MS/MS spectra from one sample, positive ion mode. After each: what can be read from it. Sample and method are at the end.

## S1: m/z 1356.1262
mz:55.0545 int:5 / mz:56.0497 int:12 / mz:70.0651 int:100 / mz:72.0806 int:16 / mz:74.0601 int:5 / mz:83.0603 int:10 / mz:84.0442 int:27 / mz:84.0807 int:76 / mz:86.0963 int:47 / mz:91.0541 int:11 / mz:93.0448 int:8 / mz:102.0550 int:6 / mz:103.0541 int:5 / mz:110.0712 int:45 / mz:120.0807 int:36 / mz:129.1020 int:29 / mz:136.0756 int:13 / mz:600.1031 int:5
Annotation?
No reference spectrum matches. Formula: undetermined. Fragments with one fitting formula: 136.0756 C8H10NO+, 129.1020 C6H13N2O+, 120.0807 C8H10N+, 110.0712 C5H8N3+, 102.0550 C4H8NO2+, 93.0448 C5H5N2+, 91.0541 C7H7+, 86.0963 C5H12N+, 84.0807 C5H10N+, 84.0442 C4H6NO+, 83.0603 C4H7N2+, 74.0601 C3H8NO+, 72.0806 C4H10N+, 70.0651 C4H8N+, 56.0497 C3H6N+, 55.0545 C4H7+. Commonly read as 120.0807 (phenylalanine immonium), 110.0712 (histidine immonium), 86.0963 (leucine or isoleucine immonium), though other structures fit. Eluted at 4.9 min.

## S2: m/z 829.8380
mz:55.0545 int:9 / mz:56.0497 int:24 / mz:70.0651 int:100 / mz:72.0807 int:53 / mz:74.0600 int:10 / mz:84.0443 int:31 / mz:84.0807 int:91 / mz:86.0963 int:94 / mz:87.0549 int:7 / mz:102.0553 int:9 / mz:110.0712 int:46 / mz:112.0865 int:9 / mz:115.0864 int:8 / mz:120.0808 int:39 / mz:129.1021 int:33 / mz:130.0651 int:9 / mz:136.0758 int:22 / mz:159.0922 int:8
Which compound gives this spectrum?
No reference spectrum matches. Formula: undetermined. Fragments with one fitting formula: 136.0758 C8H10NO+, 130.0651 C9H8N+, 129.1021 C6H13N2O+, 120.0808 C8H10N+, 115.0864 C5H11N2O+, 112.0865 C5H10N3+, 110.0712 C5H8N3+, 102.0553 C4H8NO2+, 87.0549 C3H7N2O+, 86.0963 C5H12N+, 84.0807 C5H10N+, 84.0443 C4H6NO+, 74.0600 C3H8NO+, 72.0807 C4H10N+, 70.0651 C4H8N+, 56.0497 C3H6N+, 55.0545 C4H7+. Commonly read as 136.0758 (tyrosine immonium), 120.0808 (phenylalanine immonium), 110.0712 (histidine immonium), though other structures fit. Eluted at 4.9 min.

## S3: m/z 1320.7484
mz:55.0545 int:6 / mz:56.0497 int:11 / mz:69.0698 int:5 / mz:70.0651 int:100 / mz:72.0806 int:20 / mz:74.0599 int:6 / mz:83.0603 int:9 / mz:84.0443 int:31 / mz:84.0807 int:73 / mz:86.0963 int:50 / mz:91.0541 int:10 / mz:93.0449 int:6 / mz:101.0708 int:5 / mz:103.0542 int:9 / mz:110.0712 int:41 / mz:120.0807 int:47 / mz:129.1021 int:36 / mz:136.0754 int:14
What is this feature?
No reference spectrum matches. Formula: undetermined. Fragments with one fitting formula: 136.0754 C8H10NO+, 129.1021 C6H13N2O+, 120.0807 C8H10N+, 110.0712 C5H8N3+, 103.0542 C8H7+, 101.0708 C4H9N2O+, 93.0449 C5H5N2+, 91.0541 C7H7+, 86.0963 C5H12N+, 84.0807 C5H10N+, 84.0443 C4H6NO+, 83.0603 C4H7N2+, 74.0599 C3H8NO+, 72.0806 C4H10N+, 70.0651 C4H8N+, 56.0497 C3H6N+, 55.0545 C4H7+. Commonly read as 120.0807 (phenylalanine immonium), 110.0712 (histidine immonium), 86.0963 (leucine or isoleucine immonium), though other structures fit. Eluted at 4.9 min.

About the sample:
Species: Mus musculus
Acquired on: Q Exactive
Study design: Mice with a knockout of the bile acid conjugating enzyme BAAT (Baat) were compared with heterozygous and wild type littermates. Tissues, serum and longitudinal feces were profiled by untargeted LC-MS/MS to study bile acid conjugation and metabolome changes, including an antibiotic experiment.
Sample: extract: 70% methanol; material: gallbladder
Dataset: BAAT knockout mouse metabolome
